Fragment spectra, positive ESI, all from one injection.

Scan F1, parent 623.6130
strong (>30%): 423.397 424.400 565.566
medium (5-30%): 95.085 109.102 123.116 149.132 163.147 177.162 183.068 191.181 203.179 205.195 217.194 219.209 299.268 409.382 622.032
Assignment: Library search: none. No formula scored well. Small ions: 109.102 C8H13+. tR 19.4 min.

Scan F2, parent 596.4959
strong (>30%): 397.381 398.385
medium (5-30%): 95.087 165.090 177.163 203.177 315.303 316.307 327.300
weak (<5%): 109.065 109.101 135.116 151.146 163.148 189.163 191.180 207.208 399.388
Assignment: Tentative composition C39H66NO3+. A better scan would help confirm this. tR 19.6 min.
Assigned peaks: 95.087 C7H11+ | 109.065 C7H9O+ | 109.101 C8H13+ | 165.090 C10H13O2+ | 177.163 C13H21+ | 189.163 C14H21+ | 203.177 C15H23+ | 315.303 C23H39+ | 327.300 C24H39+ | 397.381 C29H49+

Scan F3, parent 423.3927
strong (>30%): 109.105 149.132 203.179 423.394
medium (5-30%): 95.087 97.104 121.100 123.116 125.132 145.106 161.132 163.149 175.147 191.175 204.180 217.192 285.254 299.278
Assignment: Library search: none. No formula scored well. Small ions: 125.132 C9H17+, 95.087 C7H11+. tR 19.5 min.

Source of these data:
Source given for the study: eudicotyledons
Mass spectrometer: Maxis II q-TOF
Preparation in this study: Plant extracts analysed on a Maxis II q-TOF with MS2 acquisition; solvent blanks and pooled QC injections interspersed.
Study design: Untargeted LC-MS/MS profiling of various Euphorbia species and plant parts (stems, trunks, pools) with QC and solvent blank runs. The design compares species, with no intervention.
Title: Various plant parts
Keywords: Euphorbia, LC-MS
Repository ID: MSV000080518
